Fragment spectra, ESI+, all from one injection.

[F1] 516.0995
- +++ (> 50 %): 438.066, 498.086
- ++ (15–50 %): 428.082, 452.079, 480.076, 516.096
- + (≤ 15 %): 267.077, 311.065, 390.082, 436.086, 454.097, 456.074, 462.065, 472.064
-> Losses from the precursor: H2O to 498.086, 2 H2O to 480.076. Candidate ion formulas, none certain: C18H23NNaO15+ (93% of fragment height); C24H22NO10S+ (93% of fragment height). Top candidate: [M+Na]+ of C18H23NO15. Assuming C18H23NNaO15+: fragment formulas: 498.086 C18H21NNaO14+, 456.074 C16H19NNaO13+, 454.097 C17H21NNaO12+, 452.079 C17H19NNaO12+. Eluted at 36.6 min.

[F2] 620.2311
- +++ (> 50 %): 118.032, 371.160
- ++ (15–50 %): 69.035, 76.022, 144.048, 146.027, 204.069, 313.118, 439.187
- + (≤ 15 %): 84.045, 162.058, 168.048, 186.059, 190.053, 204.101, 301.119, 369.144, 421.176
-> By mass alone: 84.045 C4H6NO+, 69.035 C4H5O+. Eluted at 36.0 min.

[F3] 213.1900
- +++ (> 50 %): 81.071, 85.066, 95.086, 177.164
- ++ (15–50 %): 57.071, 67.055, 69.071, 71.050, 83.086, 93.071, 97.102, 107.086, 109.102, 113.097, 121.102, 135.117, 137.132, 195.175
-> Not annotated. Eluted at 36.6 min.

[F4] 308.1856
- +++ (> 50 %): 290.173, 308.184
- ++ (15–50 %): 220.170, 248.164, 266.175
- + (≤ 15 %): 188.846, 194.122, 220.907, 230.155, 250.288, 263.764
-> Ion C15H27NNaO4+, likely [M+Na]+ of C15H27NO4; structure open. Another ion of the same compound would help confirm this. Eluted at 36.0 min.
Peak formulas, by exact mass: 220.170 C14H22NO+; 230.155 C15H20NO+; 248.164 C13H23NNaO2+; 266.175 C15H24NO3+; 290.173 C15H25NNaO3+; 308.184 C15H27NNaO4+ precursor

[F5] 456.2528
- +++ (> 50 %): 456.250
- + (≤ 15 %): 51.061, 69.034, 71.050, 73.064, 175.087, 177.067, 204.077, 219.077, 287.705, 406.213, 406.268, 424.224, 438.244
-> Tentative composition C25H34N3O5+. Eluted at 35.6 min.
Peak formulas, by exact mass: 69.034 C4H5O+; 71.050 C4H7O+; 73.064 C4H9O+; 175.087 C10H11N2O+; 177.067 C9H9N2O2+; 204.077 C10H10N3O2+; 219.077 C11H11N2O3+; 406.213 C24H28N3O3+; 424.224 C24H30N3O4+; 456.250 C25H34N3O5+ precursor

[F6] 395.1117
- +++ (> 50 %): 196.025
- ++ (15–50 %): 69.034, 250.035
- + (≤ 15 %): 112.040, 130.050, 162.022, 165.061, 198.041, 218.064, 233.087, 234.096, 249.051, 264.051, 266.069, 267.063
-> Ion C18H23N2O4S2+, likely [M+H]+ of C18H22N2O4S2; structure open. Eluted at 36.2 min.
Peak formulas, by exact mass: 69.034 C4H5O+; 112.040 C5H6NO2+; 130.050 C5H8NO3+; 162.022 C5H8NO3S+; 196.025 C9H10NS2+; 198.041 C9H12NS2+; 234.096 C13H16NOS+; 250.035 C12H12NOS2+; 264.051 C13H14NOS2+; 266.069 C13H16NOS2+; 267.063 C12H15N2OS2+

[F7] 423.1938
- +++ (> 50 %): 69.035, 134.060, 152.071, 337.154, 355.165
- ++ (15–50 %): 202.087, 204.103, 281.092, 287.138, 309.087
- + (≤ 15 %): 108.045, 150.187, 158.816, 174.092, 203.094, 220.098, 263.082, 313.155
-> Ion C24H27N2O5+, likely [M+H]+ of C24H26N2O5; structure open. Eluted at 36.3 min.
Peak formulas, by exact mass: 69.035 C4H5O+; 134.060 C8H8NO+; 152.071 C8H10NO2+; 174.092 C11H12NO+; 202.087 C12H12NO2+; 204.103 C12H14NO2+; 263.082 C16H11N2O2+; 281.092 C16H13N2O3+; 287.138 C16H19N2O3+; 309.087 C17H13N2O4+; 313.155 C18H21N2O3+; 337.154 C20H21N2O3+; 355.165 C20H23N2O4+

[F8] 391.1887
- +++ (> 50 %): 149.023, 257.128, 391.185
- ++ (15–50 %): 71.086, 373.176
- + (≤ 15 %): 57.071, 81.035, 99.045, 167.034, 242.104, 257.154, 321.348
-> Tentative composition C20H27N2O6+. Eluted at 36.6 min.
Peak formulas, by exact mass: 71.086 C5H11+; 149.023 C8H5O3+; 242.104 C11H16NO5+; 257.128 C15H17N2O2+; 257.154 C17H21O2+; 373.176 C20H25N2O5+; 391.185 C20H27N2O6+ precursor

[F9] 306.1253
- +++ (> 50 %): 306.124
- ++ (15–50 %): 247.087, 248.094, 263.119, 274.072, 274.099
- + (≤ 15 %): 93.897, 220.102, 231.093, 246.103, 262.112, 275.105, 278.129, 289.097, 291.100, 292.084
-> Ion C18H16N3O2+, likely [M+H]+ of C18H15N3O2; structure open. Eluted at 36.3 min.
Peak formulas, by exact mass: 231.093 C16H11N2+; 246.103 C16H12N3+; 247.087 C16H11N2O+; 248.094 C16H12N2O+•; 262.112 C17H14N2O+•; 263.119 C17H15N2O+; 274.099 C17H12N3O+; 278.129 C17H16N3O+; 289.097 C18H13N2O2+; 306.124 C18H16N3O2+ precursor

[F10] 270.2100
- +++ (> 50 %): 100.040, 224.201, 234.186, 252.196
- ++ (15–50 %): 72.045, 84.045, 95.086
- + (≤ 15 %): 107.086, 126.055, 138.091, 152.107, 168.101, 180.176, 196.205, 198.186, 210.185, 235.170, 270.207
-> Tentative composition C15H28NO3+. Eluted at 36.6 min.
Peak formulas, by exact mass: 72.045 C3H6NO+; 84.045 C4H6NO+; 95.086 C7H11+; 100.040 C4H6NO2+; 107.086 C8H11+; 126.055 C6H8NO2+; 138.091 C8H12NO+; 152.107 C9H14NO+; 168.101 C9H14NO2+; 180.176 C12H22N+; 198.186 C12H24NO+; 210.185 C13H24NO+; 224.201 C14H26NO+; 234.186 C15H24NO+; 235.170 C15H23O2+; 252.196 C15H26NO2+; 270.207 C15H28NO3+ precursor

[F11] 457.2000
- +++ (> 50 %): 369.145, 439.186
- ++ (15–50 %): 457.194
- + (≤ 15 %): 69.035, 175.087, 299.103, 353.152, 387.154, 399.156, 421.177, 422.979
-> Candidate ion formulas, none certain: C24H29N2O7+ (74% of fragment height). Top candidate: [M+H]+ of C24H28N2O7. Assuming C24H29N2O7+: main product ions: 439.186 C24H27N2O6+, 369.145 C20H21N2O5+, 175.087 C10H11N2O+, 69.035 C4H5O+. Eluted at 35.2 min.

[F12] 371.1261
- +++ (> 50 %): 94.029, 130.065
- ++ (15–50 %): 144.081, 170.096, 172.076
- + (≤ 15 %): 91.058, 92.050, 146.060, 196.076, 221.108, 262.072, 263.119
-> Tentative composition C19H19N2O6+. Eluted at 35.9 min.
Peak formulas, by exact mass: 92.050 C6H6N+; 94.029 C5H4NO+; 130.065 C9H8N+; 144.081 C10H10N+; 170.096 C12H12N+; 172.076 C11H10NO+; 221.108 C15H13N2+; 262.072 C13H12NO5+

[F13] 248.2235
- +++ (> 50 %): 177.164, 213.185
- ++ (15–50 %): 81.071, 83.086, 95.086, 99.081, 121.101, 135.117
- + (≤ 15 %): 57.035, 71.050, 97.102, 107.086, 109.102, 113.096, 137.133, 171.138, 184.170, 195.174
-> Ion C13H30NO3+, likely [M+NH4]+ of C13H26O3; structure open. Eluted at 36.3 min.
Peak formulas, by exact mass: 57.035 C3H5O+; 71.050 C4H7O+; 81.071 C6H9+; 83.086 C6H11+; 95.086 C7H11+; 97.102 C7H13+; 99.081 C6H11O+; 107.086 C8H11+; 109.102 C8H13+; 113.096 C7H13O+; 121.101 C9H13+; 135.117 C10H15+; 137.133 C10H17+; 171.138 C10H19O2+; 177.164 C13H21+; 184.170 C11H22NO+; 195.174 C13H23O+; 213.185 C13H25O2+

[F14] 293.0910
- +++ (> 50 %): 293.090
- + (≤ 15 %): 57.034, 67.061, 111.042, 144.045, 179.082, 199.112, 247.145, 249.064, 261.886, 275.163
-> The ion is C15H14N2NaO3+. Another ion of the same compound would help confirm this. Eluted at 36.3 min.

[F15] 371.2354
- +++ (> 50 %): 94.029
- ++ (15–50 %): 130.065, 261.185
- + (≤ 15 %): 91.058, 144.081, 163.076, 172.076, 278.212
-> Candidate ion formulas, none certain: C22H31N2O3+ (79% of fragment height). Top candidate: [M+H]+ of C22H30N2O3. Assuming C22H31N2O3+: fragment formulas: 278.212 C17H28NO2+, 261.185 C17H25O2+, 172.076 C11H10NO+, 163.076 C10H11O2+, 144.081 C10H10N+, 130.065 C9H8N+, 94.029 C5H4NO+. Eluted at 35.4 min.

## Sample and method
Source: Streptomyces coelicolor
Instrument: Diones UltiMate 3000
Study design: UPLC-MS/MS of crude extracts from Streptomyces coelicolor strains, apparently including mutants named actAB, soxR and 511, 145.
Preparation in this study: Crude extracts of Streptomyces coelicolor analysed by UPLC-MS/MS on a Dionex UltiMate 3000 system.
Dataset: Streptomyces data August 2019
Tags: Streptomyces
